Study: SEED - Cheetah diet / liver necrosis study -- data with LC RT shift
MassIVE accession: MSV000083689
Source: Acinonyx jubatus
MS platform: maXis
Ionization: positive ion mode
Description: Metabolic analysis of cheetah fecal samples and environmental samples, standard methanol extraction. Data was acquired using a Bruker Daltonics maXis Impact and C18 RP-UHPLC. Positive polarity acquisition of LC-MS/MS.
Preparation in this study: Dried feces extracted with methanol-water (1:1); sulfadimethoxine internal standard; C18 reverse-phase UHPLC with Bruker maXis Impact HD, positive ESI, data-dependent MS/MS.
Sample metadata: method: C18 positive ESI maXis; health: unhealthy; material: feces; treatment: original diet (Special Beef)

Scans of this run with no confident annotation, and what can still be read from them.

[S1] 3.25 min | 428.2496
[70.065, 9] [C4H8N+] [72.080, 10] [C4H10N+] [86.096, 10] [C5H12N+] [110.071, 7] [C5H8N3+] [116.071, 22] [C5H10NO2+] [120.082, 12] [C8H10N+] [129.102, 100] [C6H13N2O+] [136.075, 9] [C8H10NO+] [155.080, 11] [C5H9N5O+•] [157.097, 48] [C7H13N2O2+] [158.099, 6] [169.095, 6] [183.150, 12] [C10H19N2O+] [214.119, 52] [C9H16N3O3+] [215.136, 10] [244.166, 16] [C11H22N3O3+] [285.192, 13] [C13H25N4O3+] [369.176, 8] [C16H25N4O6+].
Ion formula probably C19H34N5O6+.

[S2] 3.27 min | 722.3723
[136.076, 72] [C8H10NO+] [137.081, 10] [169.096, 12] [C6H11N5O+•] [183.152, 8] [211.145, 14] [C11H19N2O2+] [214.120, 15] [226.119, 8] [C10H16N3O3+] [235.144, 100] [C13H19N2O2+] [236.148, 17] [263.139, 89] [C14H19N2O3+] [264.143, 15] [327.165, 11] [362.208, 14] [486.229, 33] [486.733, 12] [543.249, 8] [609.286, 18] [C27H41N6O10+] [722.370, 45] [precursor].
Ion formula probably C33H52N7O11+. This scan alone may not settle the call.

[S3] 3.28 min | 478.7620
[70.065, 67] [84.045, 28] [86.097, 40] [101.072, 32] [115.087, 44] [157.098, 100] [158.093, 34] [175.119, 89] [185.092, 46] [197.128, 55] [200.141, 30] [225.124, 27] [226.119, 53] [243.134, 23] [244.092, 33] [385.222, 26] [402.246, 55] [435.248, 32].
Low-mass fragments fit 158.093 C6H12N3O2+, 157.098 C7H13N2O2+, 115.087 C5H11N2O+, 84.045 C4H6NO+, 70.065 C4H8N+. Commonly read as 84.045 (glutamate or glutamine fragment), 70.065 (proline immonium), though other structures fit.

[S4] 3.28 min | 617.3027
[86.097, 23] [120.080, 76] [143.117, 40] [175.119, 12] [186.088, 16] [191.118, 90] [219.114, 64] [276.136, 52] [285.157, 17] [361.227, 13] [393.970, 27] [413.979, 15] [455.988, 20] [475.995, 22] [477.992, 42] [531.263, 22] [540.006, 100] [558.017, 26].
Low-mass fragments fit 120.080 C8H10N+, 86.097 C5H12N+. Commonly read as 120.080 (phenylalanine immonium), 86.097 (leucine or isoleucine immonium), though other structures fit.

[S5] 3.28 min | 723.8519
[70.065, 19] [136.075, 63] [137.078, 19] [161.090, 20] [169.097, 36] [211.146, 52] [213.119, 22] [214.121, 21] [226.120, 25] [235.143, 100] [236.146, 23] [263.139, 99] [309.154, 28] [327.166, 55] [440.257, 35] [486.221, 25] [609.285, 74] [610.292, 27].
Low-mass fragments fit 70.065 C4H8N+. Commonly read as 70.065 (proline immonium), though other structures fit.

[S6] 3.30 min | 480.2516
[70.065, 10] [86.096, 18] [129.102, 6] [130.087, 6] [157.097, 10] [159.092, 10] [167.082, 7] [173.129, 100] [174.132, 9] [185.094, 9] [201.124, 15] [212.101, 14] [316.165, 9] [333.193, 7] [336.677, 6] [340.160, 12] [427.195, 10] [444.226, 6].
Low-mass fragments fit 173.129 C8H17N2O2+, 159.092 C10H11N2+, 130.087 C6H12NO2+, 86.096 C5H12N+, 70.065 C4H8N+. Commonly read as 86.096 (leucine or isoleucine immonium), though other structures fit.

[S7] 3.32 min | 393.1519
[86.097, 11] [C5H12N+] [110.070, 6] [120.081, 12] [C8H10N+] [136.075, 24] [C8H10NO+] [175.118, 7] [C6H15N4O2+] [183.114, 10] [C9H15N2O2+] [183.149, 6] [216.088, 100] [C10H10N5O+] [217.092, 11] [230.105, 9] [240.088, 48] [241.093, 11] [246.100, 12] [C13H14N2O3+•] [268.084, 8] [C13H10N5O2+] [272.113, 9] [279.134, 9] [C14H19N2O4+] [300.109, 63] [C14H14N5O3+] [301.112, 6].
[M+H]+ of C16H20N6O6; best candidate, uncertain: COC(=O)NC(C(=O)OC)C(O)Cc1c(C)nc2n(C)c3nc[nH]c3c(=O)n12.
Possible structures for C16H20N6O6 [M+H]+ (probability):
COC(=O)NC(C(=O)OC)C(O)Cc1c(C)nc2n(C)c3nc[nH]c3c(=O)n12 (0.53)
none of these (0.47)

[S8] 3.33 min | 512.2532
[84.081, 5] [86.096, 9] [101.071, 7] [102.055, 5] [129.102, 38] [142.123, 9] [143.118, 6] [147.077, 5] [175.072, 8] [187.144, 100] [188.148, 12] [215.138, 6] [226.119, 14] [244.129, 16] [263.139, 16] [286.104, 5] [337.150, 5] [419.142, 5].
Low-mass fragments fit 143.118 C7H15N2O+, 142.123 C8H16NO+, 129.102 C6H13N2O+, 102.055 C4H8NO2+, 101.071 C4H9N2O+, 86.096 C5H12N+.

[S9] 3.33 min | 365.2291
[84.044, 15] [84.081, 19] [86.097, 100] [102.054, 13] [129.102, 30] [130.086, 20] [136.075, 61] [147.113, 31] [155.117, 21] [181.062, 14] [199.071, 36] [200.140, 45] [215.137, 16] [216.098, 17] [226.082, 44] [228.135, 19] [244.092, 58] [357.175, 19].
Low-mass fragments fit 147.113 C6H15N2O2+, 129.102 C6H13N2O+, 102.054 C4H8NO2+, 86.097 C5H12N+, 84.081 C5H10N+, 84.044 C4H6NO+. Commonly read as 86.097 (leucine or isoleucine immonium), 84.081 (lysine or pipecolate immonium), 84.044 (glutamate or glutamine fragment), though other structures fit.

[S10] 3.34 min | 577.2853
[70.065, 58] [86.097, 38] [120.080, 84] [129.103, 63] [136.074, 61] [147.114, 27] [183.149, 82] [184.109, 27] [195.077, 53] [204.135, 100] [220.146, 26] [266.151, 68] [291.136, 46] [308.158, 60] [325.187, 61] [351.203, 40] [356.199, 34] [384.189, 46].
Low-mass fragments fit 129.103 C6H13N2O+, 120.080 C8H10N+, 86.097 C5H12N+, 70.065 C4H8N+. Commonly read as 120.080 (phenylalanine immonium), 86.097 (leucine or isoleucine immonium), 70.065 (proline immonium), though other structures fit.

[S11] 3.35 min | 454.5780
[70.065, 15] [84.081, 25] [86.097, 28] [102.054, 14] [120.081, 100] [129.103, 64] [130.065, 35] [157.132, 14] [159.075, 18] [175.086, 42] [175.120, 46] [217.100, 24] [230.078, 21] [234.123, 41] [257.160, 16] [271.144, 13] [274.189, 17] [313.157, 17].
Low-mass fragments fit 130.065 C9H8N+, 129.103 C6H13N2O+, 120.081 C8H10N+, 86.097 C5H12N+, 84.081 C5H10N+, 70.065 C4H8N+. Commonly read as 130.065 (indole methylene), 120.081 (phenylalanine immonium), 86.097 (leucine or isoleucine immonium), though other structures fit.

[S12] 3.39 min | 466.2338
[70.064, 13] [C4H8N+] [86.097, 11] [C5H12N+] [101.069, 13] [116.071, 17] [C5H10NO2+] [120.081, 16] [C8H10N+] [129.101, 20] [130.085, 11] [136.075, 15] [C8H10NO+] [165.137, 12] [187.145, 37] [C9H19N2O2+] [195.150, 18] [321.077, 89] [322.078, 16] [322.212, 13] [378.135, 100] [C22H20NO5+] [379.137, 25] [449.207, 22] [C26H29N2O5+] [466.234, 45] [precursor].
Likely formula C26H31N3O5 ([M+H]+, ion C26H32N3O5+). This scan alone may not settle the call.
Possible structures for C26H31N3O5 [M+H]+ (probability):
COc1cc2ccc1Oc1cc(ccc1O)C=CC(=O)NCCCCNCCCNC(=O)C=C2 (0.15)
COc1cc2ccc1C=CC(=O)NCCCCNCCCNC(=O)C=Cc1ccc(O)c(c1)O2 (0.13)
none of these (0.72)

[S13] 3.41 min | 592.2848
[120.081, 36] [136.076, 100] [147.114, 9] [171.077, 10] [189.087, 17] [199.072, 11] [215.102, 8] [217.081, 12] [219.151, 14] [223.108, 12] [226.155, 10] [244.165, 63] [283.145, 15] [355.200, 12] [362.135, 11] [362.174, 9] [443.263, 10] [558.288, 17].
Low-mass fragments fit 171.077 C7H11N2O3+, 136.076 C8H10NO+, 120.081 C8H10N+. Commonly read as 136.076 (tyrosine immonium), 120.081 (phenylalanine immonium), though other structures fit.

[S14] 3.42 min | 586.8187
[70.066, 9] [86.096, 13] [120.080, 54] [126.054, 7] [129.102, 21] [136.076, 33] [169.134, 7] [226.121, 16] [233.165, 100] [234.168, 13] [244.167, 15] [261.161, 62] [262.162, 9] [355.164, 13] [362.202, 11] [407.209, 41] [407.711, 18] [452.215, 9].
Low-mass fragments fit 169.134 C9H17N2O+, 136.076 C8H10NO+, 86.096 C5H12N+, 70.066 C4H8N+. Commonly read as 136.076 (tyrosine immonium), though other structures fit.

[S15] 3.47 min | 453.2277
[85.028, 36] [C4H5O2+] [86.096, 12] [C5H12N+] [110.072, 17] [120.081, 10] [C8H10N+] [126.022, 42] [C2H8NO3S+] [129.101, 10] [139.112, 19] [C9H15O+] [144.101, 9] [C7H14NO2+] [159.113, 10] [C7H15N2O2+] [185.117, 30] [C10H17O3+] [203.128, 25] [C10H19O4+] [274.110, 13] [C12H20NO4S+] [287.150, 10] [C14H23O6+] [292.122, 14] [C12H22NO5S+] [327.230, 9] [328.212, 100] [C17H30NO5+] [329.213, 16] [453.225, 66] [precursor].
Likely formula C19H36N2O8S ([M+H]+, ion C19H37N2O8S+).
Possible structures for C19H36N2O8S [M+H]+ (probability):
C[N+](C)(C)CC(CC(=O)[O-])OC(=O)CCCCCCCCC(=O)NCCS(=O)(=O)O (in silico) (0.21)
none of these (0.79)

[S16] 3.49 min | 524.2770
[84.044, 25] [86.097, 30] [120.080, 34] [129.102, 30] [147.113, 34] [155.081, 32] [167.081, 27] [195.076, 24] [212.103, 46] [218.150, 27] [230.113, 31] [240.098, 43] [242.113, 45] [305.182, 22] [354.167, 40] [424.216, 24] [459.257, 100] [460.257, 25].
Low-mass fragments fit 167.081 C8H11N2O2+, 155.081 C7H11N2O2+, 147.113 C6H15N2O2+, 120.080 C8H10N+, 86.097 C5H12N+, 84.044 C4H6NO+. Commonly read as 120.080 (phenylalanine immonium), 86.097 (leucine or isoleucine immonium), 84.044 (glutamate or glutamine fragment), though other structures fit.

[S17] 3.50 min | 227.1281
[79.054, 18] [C6H7+] [85.064, 14] [C5H9O+] [91.054, 31] [C7H7+] [93.068, 18] [105.069, 42] [C8H9+] [107.052, 20] [107.085, 37] [C8H11+] [109.065, 17] [C7H9O+] [117.071, 17] [C9H9+] [121.102, 21] [131.085, 100] [C10H11+] [145.100, 41] [C11H13+] [147.079, 15] [149.096, 79] [C10H13O+] [159.032, 14] [163.111, 17] [C11H15O+] [165.091, 17] [C10H13O2+] [167.107, 13] [C10H15O2+].
[M+H]+ of C12H18O4; best candidate, uncertain: 12-hydroxyjasmonic acid, O=C(O)CC1CCC(=O)C1CC=CCCO. Class: Fatty Acyls.
Possible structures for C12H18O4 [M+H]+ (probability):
12-hydroxyjasmonic acid, O=C(O)CC1CCC(=O)C1CC=CCCO (0.53)
4'-hydroxyjasmonic acid, CC(O)C=CCC1C(=O)CCC1CC(=O)O (0.07)
8-hydroxyjasmonic acid, CCC=CC(O)C1C(=O)CCC1CC(=O)O (0.03)
none of these (0.37)

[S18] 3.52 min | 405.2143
[72.081, 7] [C4H10N+] [84.080, 7] [C5H10N+] [86.096, 7] [C5H12N+] [120.080, 8] [C8H10N+] [128.107, 17] [C7H14NO+] [130.065, 6] [C9H8N+] [132.082, 5] [136.075, 8] [C8H10NO+] [144.080, 9] [C10H10N+] [146.060, 14] [C9H8NO+] [159.092, 17] [C10H11N2+] [173.129, 21] [C8H17N2O2+] [188.071, 100] [C11H10NO2+] [189.075, 12] [201.122, 8] [205.096, 22] [C11H13N2O2+] [245.093, 7] [306.145, 13] [C15H20N3O4+].
Likely CC(C)C(N)C(=O)NC(C(=O)NC(Cc1c[nH]c2ccccc12)C(=O)O)C(C)O or a close isomer (C20H28N4O5, [M+H]+).
Possible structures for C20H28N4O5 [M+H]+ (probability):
CC(C)C(N)C(=O)NC(C(=O)NC(Cc1c[nH]c2ccccc12)C(=O)O)C(C)O (0.72)
none of these (0.28)

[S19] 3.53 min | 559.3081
[72.081, 11] [C4H10N+] [86.097, 25] [C5H12N+] [116.070, 9] [C5H10NO2+] [141.102, 13] [C7H13N2O+] [155.116, 10] [183.112, 10] [C9H15N2O2+] [200.140, 100] [C9H18N3O2+] [201.087, 10] [C8H13N2O4+] [201.142, 9] [209.091, 13] [213.123, 49] [C10H17N2O3+] [214.154, 11] [C10H20N3O2+] [215.140, 19] [C10H19N2O3+] [227.103, 18] [228.132, 47] [C8H16N6O2+•] [243.134, 26] [C11H19N2O4+] [332.181, 10] [C14H26N3O6+] [341.221, 11] [C21H29N2O2+].
Likely formula C24H42N6O9 ([M+H]+, ion C24H43N6O9+).

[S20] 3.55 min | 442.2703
[72.081, 6] [C4H10N+] [86.096, 10] [C5H12N+] [107.049, 11] [C7H7O+] [120.080, 5] [C8H10N+] [129.102, 6] [C6H13N2O+] [136.077, 12] [C8H10NO+] [147.113, 4] [C6H15N2O2+] [149.060, 8] [C9H9O2+] [175.120, 4] [205.134, 14] [C12H17N2O+] [206.118, 100] [C12H16NO2+] [207.120, 17] [220.136, 11] [276.204, 9] [277.190, 11] [294.218, 7] [C16H28N3O2+] [425.242, 7] [C25H33N2O4+] [442.270, 18] [precursor].
Likely formula C25H35N3O4 ([M+H]+, ion C25H36N3O4+). Class: Phenols.
Possible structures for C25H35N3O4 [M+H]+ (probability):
O=C(CCc1ccc(O)cc1)NCCCCNCCCNC(=O)CCc1ccc(O)cc1 (in silico) (0.09)
NCCCCN(CCCNC(=O)CCc1ccc(O)cc1)C(=O)CCc1ccc(O)cc1 (in silico) (0.08)
none of these (0.83)

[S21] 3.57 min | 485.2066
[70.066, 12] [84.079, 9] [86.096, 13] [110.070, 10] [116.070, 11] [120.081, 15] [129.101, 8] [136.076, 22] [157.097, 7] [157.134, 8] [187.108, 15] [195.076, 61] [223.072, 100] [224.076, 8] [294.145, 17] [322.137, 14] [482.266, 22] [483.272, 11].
Low-mass fragments fit 157.134 C8H17N2O+, 136.076 C8H10NO+, 120.081 C8H10N+, 86.096 C5H12N+, 70.066 C4H8N+. Commonly read as 136.076 (tyrosine immonium), though other structures fit.

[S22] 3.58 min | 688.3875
[86.096, 32] [C5H12N+] [120.081, 34] [C8H10N+] [131.117, 29] [C6H15N2O+] [175.086, 22] [C10H11N2O+] [219.135, 23] [C10H15N6+] [222.076, 20] [C11H12NO4+] [225.123, 21] [C11H17N2O3+] [242.150, 87] [C11H20N3O3+] [283.145, 34] [C17H19N2O2+] [292.097, 22] [C18H14NO3+] [298.139, 18] [C13H20N3O5+] [309.123, 100] [C18H17N2O3+] [310.125, 19] [371.192, 28] [440.214, 27] [458.224, 21] [C19H32N5O8+] [539.281, 24] [C24H39N6O8+] [557.292, 16] [C24H41N6O9+].
Ion formula probably C30H54N7O11+.

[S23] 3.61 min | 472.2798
[84.080, 4] [86.097, 10] [C5H12N+] [107.050, 7] [116.071, 4] [C5H10NO2+] [120.079, 6] [129.102, 4] [136.077, 4] [137.059, 11] [C8H9O2+] [149.061, 7] [C9H9O2+] [173.128, 8] [C8H17N2O2+] [188.073, 6] [201.124, 4] [206.118, 100] [C12H16NO2+] [207.120, 12] [236.129, 10] [C13H18NO3+] [250.143, 8] [455.255, 4] [C26H35N2O5+] [472.280, 50] [precursor].
Likely formula C26H37N3O5 ([M+H]+, ion C26H38N3O5+). Class: Phenols.
Possible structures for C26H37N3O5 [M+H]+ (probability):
COc1cc(CCC(=O)NCCCCNCCCNC(=O)CCc2ccc(O)cc2)ccc1O (in silico) (0.18)
none of these (0.82)

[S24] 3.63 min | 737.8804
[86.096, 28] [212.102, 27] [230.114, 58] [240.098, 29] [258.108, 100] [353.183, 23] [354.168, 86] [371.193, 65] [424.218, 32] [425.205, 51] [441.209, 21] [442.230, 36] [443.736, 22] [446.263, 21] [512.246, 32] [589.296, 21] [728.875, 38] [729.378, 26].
Low-mass fragments fit 86.096 C5H12N+. Commonly read as 86.096 (leucine or isoleucine immonium), though other structures fit.

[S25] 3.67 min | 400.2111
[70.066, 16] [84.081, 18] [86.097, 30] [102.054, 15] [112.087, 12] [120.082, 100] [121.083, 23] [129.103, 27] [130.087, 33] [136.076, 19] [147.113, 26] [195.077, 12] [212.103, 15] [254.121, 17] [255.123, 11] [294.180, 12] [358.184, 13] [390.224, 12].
Low-mass fragments fit 147.113 C6H15N2O2+, 136.076 C8H10NO+, 130.087 C6H12NO2+, 129.103 C6H13N2O+, 102.054 C4H8NO2+, 86.097 C5H12N+, 84.081 C5H10N+, 70.066 C4H8N+. Commonly read as 136.076 (tyrosine immonium), 86.097 (leucine or isoleucine immonium), 84.081 (lysine or pipecolate immonium), though other structures fit.
